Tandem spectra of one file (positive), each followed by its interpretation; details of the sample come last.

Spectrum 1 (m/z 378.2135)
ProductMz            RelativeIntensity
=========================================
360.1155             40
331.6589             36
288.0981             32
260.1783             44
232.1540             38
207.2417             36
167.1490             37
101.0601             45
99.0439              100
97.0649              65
Best ion formula, uncertain: C18H28N5O4+. This scan alone may not settle the call. Retention time: 1.8 min.
Annotated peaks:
  232.1540: C11H22NO4+
  101.0601: C5H9O2+
  99.0439: C5H7O2+
  97.0649: C6H9O+

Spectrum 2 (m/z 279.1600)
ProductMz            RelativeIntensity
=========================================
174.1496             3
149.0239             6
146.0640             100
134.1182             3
Ion formula C16H23O4+; adduct and structure open. This scan alone may not settle the call. Retention time: 3.0 min.

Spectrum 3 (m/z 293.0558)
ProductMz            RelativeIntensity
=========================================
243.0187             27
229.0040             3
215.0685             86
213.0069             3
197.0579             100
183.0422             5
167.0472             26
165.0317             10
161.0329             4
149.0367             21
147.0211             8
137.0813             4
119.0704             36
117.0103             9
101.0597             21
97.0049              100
Fragments with one fitting formula: 119.0704 C5H11O3+, 101.0597 C5H9O2+. Candidate ion formulas, none certain: C7H19O8P2+, score 0.36; C12H15NaO5P+, score 0.11. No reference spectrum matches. Retention time: 2.4 min.

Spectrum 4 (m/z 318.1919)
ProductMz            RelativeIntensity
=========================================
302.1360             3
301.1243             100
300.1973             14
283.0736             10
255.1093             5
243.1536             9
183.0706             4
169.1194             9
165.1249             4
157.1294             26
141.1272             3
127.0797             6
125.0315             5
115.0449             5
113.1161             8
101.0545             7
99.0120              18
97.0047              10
Ion formula C15H28NO6+; adduct and structure open. This scan alone may not settle the call. Much of the strong signal is not assigned to this ion. Retention time: 1.8 min.

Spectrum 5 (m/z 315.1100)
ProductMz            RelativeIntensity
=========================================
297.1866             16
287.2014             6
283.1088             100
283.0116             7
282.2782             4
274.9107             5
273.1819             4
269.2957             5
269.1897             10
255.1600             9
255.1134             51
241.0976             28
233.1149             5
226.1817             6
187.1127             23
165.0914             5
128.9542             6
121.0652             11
Fragments with one fitting formula: 165.0914 C10H13O2+, 121.0652 C8H9O+. No confident formula. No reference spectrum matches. Retention time: 2.9 min.

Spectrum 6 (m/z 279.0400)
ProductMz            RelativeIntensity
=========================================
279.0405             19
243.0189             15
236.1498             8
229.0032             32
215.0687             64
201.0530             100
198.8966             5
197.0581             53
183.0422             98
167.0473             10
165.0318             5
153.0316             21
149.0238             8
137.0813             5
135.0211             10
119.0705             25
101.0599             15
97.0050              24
Precursor loses 2 H2O to 243.0189. Candidate ion formulas, none certain: C6H17O8P2+, score 0.78; C11H13NaO5P+, score 0.08. Top candidate: [M+H]+ of C6H16O8P2. Under C6H17O8P2+: fragment formulas: 243.0189 C6H13O6P2+, 229.0032 C5H11O6P2+, 197.0581 C6H14O5P+, 183.0422 C5H12O5P+, 167.0473 C5H12O4P+, 165.0318 C5H10O4P+, 153.0316 C4H10O4P+, 137.0813 C5H13O4+, 135.0211 C4H8O3P+, 119.0705 C5H11O3+, 101.0599 C5H9O2+, 97.0050 CH6O3P+. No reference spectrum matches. Retention time: 2.3 min.

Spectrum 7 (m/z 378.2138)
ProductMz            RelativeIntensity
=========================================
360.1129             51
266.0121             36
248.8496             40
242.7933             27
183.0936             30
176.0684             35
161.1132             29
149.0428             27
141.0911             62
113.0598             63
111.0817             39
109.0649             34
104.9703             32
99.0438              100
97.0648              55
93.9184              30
Best ion formula, uncertain: C17H32NO8+. This scan alone may not settle the call. Retention time: 2.0 min.
Annotated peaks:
  141.0911: C8H13O2+
  113.0598: C6H9O2+
  109.0649: C7H9O+
  99.0438: C5H7O2+
  97.0648: C6H9O+

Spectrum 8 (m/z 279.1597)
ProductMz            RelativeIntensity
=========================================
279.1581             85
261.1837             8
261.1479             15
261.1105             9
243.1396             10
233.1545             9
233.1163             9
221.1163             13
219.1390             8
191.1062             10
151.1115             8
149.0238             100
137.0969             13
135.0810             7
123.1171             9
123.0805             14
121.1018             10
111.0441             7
Likely formula C16H22O4 ([M+H]+, ion C16H23O4+). Retention time: 1.9 min.
Chance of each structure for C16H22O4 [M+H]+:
  0.16 Dibutyl phthalate, CCCCOC(=O)c1ccccc1C(=O)OCCCC
  0.08 Octyl hydrogen phthalate, CCCCCCCCOC(=O)c1ccccc1C(=O)O
  0.76 not listed
Annotated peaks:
  279.1581: C16H23O4+ (precursor)
  233.1545: C15H21O2+
  219.1390: C14H19O2+
  191.1062: C12H15O2+
  151.1115: C10H15O+
  149.0238: C8H5O3+
  137.0969: C9H13O+
  135.0810: C9H11O+
  123.1171: C9H15+
  123.0805: C8H11O+
  121.1018: C9H13+
  111.0441: C6H7O2+

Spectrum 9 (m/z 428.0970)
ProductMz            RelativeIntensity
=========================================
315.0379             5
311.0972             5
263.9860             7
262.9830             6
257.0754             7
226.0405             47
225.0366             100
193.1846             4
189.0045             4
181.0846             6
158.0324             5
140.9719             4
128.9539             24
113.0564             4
Best ion formula, uncertain: C21H23BrN3O2+. This scan alone may not settle the call. Retention time: 2.5 min.
Annotated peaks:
  315.0379: C17H16BrO+

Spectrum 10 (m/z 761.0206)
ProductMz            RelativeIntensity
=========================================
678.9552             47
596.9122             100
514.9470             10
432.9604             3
Likely salt cluster ion: C18H27O18Na10+. This scan alone may not settle the call. Retention time: 2.8 min.

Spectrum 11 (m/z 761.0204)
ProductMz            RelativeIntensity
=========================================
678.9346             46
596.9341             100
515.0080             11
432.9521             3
Likely salt cluster ion: C18H27O18Na10+. This scan alone may not settle the call. Retention time: 2.6 min.

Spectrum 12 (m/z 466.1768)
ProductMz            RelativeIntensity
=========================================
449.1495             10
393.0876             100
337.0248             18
Precursor loses NH3 to 449.1495. Candidate ion formulas, none certain: C28H24N3O4+, score 0.81. Under C28H24N3O4+: fragments: 449.1495 C28H21N2O4+, 393.0876 C24H13N2O4+. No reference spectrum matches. Retention time: 3.1 min.

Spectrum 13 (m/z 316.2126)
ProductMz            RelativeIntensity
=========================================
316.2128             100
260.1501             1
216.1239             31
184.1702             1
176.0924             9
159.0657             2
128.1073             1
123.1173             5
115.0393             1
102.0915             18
[M+H]+ of C16H29NO5; best candidate, uncertain: COC(=O)CCC(=O)OCCN1C(C)(C)CC(O)CC1(C)C. Retention time: 3.1 min.
Chance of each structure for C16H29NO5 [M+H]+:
  0.63 COC(=O)CCC(=O)OCCN1C(C)(C)CC(O)CC1(C)C
  0.06 C=C(CC(=O)OC)OOCCN1C(C)(C)CC(O)CC1(C)C
  0.03 COC(=O)CCC(=O)OCCN1C(C)(C)CCC(O)C1(C)C
  0.28 not listed
Annotated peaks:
  316.2128: C16H30NO5+ (precursor)
  216.1239: C10H18NO4+
  184.1702: C11H22NO+
  176.0924: C7H14NO4+
  159.0657: C7H11O4+
  123.1173: C9H15+
  102.0915: C5H12NO+

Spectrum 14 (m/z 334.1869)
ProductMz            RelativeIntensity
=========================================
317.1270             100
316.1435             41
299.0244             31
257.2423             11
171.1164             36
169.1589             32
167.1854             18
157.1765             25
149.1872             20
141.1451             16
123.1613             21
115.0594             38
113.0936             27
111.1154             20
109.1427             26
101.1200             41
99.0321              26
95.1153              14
Fragments with one fitting formula: 169.1589 C11H21O+. No confident formula. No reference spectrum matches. Retention time: 1.7 min.

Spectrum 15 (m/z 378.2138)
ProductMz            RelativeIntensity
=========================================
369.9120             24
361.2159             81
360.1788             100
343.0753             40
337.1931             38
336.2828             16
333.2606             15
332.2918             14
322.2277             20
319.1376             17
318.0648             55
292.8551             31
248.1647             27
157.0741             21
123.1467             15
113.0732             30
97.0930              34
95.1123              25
Best ion formula, uncertain: C17H32NO8+. This scan alone may not settle the call. Much of the strong signal is not assigned to this ion. Retention time: 2.0 min.

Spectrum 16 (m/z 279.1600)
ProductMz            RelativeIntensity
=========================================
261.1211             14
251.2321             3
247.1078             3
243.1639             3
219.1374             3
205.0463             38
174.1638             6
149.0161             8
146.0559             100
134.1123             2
Ion formula C16H23O4+; adduct and structure open. This scan alone may not settle the call. Retention time: 3.0 min.

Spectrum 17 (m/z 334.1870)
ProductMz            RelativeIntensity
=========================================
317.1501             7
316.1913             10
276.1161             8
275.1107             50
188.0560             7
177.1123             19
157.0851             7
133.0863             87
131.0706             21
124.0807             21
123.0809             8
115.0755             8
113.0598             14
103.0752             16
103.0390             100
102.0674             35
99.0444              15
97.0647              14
Likely formula C15H24O7 ([M+NH4]+, ion C15H28NO7+). This scan alone may not settle the call. Retention time: 2.1 min.
Annotated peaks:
  188.0560: C7H10NO5+
  177.1123: C8H17O4+
  133.0863: C6H13O3+
  131.0706: C6H11O3+
  123.0809: C8H11O+
  115.0755: C6H11O2+
  113.0598: C6H9O2+
  103.0752: C5H11O2+
  103.0390: C4H7O3+
  99.0444: C5H7O2+
  97.0647: C6H9O+

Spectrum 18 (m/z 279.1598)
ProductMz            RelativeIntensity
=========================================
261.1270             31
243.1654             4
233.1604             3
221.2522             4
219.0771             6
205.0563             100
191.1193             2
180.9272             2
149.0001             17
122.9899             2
Ion formula C16H23O4+; adduct and structure open. This scan alone may not settle the call. Much of the strong signal is not assigned to this ion. Retention time: 2.1 min.

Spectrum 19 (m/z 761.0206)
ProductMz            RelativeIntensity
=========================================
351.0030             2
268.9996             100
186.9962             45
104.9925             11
Likely salt cluster ion: C18H27O18Na10+. Retention time: 2.8 min.

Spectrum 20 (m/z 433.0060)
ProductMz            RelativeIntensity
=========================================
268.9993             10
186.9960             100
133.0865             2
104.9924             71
Likely salt cluster ion: C10H15O10Na6+. Retention time: 2.5 min.

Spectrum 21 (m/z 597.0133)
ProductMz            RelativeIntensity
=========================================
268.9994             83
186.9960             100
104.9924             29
Likely salt cluster ion: C14H21O14Na8+. Retention time: 2.7 min.

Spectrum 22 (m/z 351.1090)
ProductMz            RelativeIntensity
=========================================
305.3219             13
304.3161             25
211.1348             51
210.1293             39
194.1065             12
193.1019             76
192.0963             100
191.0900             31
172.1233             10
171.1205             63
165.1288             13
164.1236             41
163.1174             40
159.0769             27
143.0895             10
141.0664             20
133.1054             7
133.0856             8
Fragments with one fitting formula: 159.0769 C6H11N2O3+, 141.0664 C6H9N2O2+. No confident formula. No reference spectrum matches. Retention time: 2.3 min.

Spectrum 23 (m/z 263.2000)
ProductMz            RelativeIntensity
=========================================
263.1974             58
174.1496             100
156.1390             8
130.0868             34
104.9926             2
Best ion formula, uncertain: C12H27N2O4+. Retention time: 3.0 min.
Chance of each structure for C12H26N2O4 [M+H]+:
  0.13 1,4,10,13-Tetraoxa-7,16-diazacyclooctadecane, C1COCCOCCNCCOCCOCCN1
  0.87 not listed
Annotated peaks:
  263.1974: C12H27N2O4+ (precursor)
  174.1496: C9H20NO2+
  156.1390: C9H18NO+
  130.0868: C6H12NO2+

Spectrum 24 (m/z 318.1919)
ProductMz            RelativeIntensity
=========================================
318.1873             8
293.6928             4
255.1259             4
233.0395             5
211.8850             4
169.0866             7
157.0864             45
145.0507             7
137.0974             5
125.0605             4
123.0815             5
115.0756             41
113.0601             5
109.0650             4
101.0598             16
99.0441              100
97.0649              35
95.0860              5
Likely formula C15H24O6 ([M+NH4]+, ion C15H28NO6+). Retention time: 1.8 min.
Chance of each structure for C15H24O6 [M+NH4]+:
  0.11 CC=COC1C(C2COC(C)(C)O2)OC2OC(C)(C)OC21
  0.89 not listed
Annotated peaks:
  169.0866: C9H13O3+
  157.0864: C8H13O3+
  145.0507: C6H9O4+
  125.0605: C7H9O2+
  123.0815: C8H11O+
  115.0756: C6H11O2+
  113.0601: C6H9O2+
  109.0650: C7H9O+
  101.0598: C5H9O2+
  99.0441: C5H7O2+
  97.0649: C6H9O+
  95.0860: C7H11+

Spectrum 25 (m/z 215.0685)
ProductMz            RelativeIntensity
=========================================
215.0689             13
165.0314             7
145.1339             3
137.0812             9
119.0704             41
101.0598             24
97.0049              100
Best ion formula, uncertain: C6H16O6P+. Likely class: Organic phosphonic acids and derivatives. Retention time: 2.4 min.
Annotated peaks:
  215.0689: C6H16O6P+ (precursor)
  165.0314: C5H10O4P+
  119.0704: C5H11O3+
  101.0598: C5H9O2+
  97.0049: CH6O3P+

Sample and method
Organism or sample type: Homo sapiens
Acquired on: LTQ Velos ETD
Clinical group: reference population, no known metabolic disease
Method: LC-MS/MS lipidomics, positive mode
Material: cerebrospinal fluid
Study: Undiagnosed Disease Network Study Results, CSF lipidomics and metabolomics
